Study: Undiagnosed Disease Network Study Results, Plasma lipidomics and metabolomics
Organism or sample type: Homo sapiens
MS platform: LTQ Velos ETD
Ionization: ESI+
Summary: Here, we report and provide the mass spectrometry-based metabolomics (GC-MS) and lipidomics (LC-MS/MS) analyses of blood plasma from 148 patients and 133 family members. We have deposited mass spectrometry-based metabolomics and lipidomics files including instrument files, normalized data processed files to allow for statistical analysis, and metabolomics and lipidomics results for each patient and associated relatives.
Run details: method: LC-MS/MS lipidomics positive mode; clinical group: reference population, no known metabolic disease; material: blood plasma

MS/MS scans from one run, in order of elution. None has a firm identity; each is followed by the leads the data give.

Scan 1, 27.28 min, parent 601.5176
[93.070,16.6] C7H9+
[95.085,62.3] C7H11+
[97.101,18.4] C7H13+
[107.085,15.3] C8H11+
[109.101,41.3] C8H13+
[121.101,33.1] C9H13+
[123.117,25.3] C9H15+
[135.117,31.9] C10H15+
[137.133,13.3] C10H17+
[149.133,18.6] C11H17+
[163.148,12.1] C12H19+
[263.237,23.3] C18H31O+
[265.253,19.4] C18H33O+
[601.518,100.0] C39H69O4+ precursor
-> Best ion formula, uncertain: C39H69O4+. Estimated probability 0.85.

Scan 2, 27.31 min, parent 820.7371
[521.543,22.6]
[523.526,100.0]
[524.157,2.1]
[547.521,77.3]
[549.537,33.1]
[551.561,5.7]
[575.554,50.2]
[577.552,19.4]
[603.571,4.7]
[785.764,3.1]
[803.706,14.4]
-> Composition C51H98NO6+; not identified further. This scan alone may not settle the call.

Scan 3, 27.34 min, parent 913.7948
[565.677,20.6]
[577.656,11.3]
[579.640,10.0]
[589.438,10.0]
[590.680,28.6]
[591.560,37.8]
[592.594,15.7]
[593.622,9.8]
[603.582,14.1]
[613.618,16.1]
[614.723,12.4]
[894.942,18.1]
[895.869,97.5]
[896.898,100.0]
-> Best ion formula, uncertain: C57H105N2O6+. This ion alone may not settle the call.

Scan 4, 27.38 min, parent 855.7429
[313.336,3.9]
[525.551,7.8]
[543.586,5.8] C39H75+
[573.588,7.9]
[575.599,3.3]
[577.618,5.4]
[599.611,100.0] C42H79O+
[601.587,4.4]
[615.615,3.4]
[729.729,3.3]
[743.764,5.2]
[757.778,4.8]
[771.793,3.5]
[837.880,33.4]
-> Likely formula C55H98O6 ([M+H]+, ion C55H99O6+). This scan alone may not settle the call. Estimated probability 0.85.

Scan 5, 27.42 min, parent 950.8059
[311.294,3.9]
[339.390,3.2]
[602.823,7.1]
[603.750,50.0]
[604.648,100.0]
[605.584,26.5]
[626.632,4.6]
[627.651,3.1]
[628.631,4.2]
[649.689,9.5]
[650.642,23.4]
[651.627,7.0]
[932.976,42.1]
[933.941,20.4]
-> Composition C61H106NO6+; not identified further. The selected precursor is its M+2 isotope peak.

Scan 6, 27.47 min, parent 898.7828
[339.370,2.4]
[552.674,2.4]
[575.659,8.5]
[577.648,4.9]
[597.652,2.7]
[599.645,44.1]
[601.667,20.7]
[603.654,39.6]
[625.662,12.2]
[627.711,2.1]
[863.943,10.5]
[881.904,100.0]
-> Best ion formula, uncertain: C57H104NO6+.

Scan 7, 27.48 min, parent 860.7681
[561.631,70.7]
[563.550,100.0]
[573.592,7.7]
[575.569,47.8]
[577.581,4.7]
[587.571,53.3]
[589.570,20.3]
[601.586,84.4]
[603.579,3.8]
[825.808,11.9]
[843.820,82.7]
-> Best ion formula, uncertain: C54H102NO6+.

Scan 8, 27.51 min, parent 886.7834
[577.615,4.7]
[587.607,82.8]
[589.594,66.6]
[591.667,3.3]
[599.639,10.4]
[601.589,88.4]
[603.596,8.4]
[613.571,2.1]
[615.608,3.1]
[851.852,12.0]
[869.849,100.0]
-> Composition C56H104NO6+; not identified further. This scan alone may not settle the call.

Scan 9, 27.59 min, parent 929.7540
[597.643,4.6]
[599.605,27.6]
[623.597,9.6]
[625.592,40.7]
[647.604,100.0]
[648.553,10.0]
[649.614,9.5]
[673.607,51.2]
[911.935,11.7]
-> Composition C59H102NaO6+; not identified further. This scan alone may not settle the call.

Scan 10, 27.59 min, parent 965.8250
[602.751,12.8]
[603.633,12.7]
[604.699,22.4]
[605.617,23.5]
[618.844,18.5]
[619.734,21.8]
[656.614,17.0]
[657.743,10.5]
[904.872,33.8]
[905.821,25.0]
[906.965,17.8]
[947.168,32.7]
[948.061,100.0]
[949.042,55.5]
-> Best ion formula, uncertain: C61H109N2O6+. This ion alone may not settle the call.

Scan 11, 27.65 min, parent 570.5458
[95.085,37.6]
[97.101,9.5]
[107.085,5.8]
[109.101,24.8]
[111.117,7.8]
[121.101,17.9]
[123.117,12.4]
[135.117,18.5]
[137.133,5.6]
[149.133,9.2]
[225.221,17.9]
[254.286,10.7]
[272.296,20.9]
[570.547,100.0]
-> Small ions: 149.133 C11H17+, 137.133 C10H17+, 135.117 C10H15+, 123.117 C9H15+, 121.101 C9H13+, 111.117 C8H15+, 109.101 C8H13+, 107.085 C8H11+, 97.101 C7H13+, 95.085 C7H11+.

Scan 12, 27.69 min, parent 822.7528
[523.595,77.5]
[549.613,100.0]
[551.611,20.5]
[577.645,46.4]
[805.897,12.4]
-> Best ion formula, uncertain: C51H100NO6+.

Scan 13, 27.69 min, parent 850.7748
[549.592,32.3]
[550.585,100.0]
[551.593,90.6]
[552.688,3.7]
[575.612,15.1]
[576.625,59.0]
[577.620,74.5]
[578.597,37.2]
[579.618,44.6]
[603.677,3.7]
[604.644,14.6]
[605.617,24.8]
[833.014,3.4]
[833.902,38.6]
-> Best ion formula, uncertain: C53H102NO6+. The selected precursor is its M+2 isotope peak.

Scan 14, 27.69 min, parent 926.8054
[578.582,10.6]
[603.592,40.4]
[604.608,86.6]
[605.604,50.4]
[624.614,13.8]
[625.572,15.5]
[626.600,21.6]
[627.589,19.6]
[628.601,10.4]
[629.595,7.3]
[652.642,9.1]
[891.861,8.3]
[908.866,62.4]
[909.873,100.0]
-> Composition C59H106NO6+; not identified further. The selected precursor is its M+2 isotope peak.

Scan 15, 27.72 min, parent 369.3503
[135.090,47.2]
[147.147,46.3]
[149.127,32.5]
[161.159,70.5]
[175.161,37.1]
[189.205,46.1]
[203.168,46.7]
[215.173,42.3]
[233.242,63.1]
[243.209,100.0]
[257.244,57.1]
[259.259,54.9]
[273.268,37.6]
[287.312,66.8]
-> Best ion formula, uncertain: C27H45+. This scan alone may not settle the call. Much of the strong signal is not assigned to this ion.
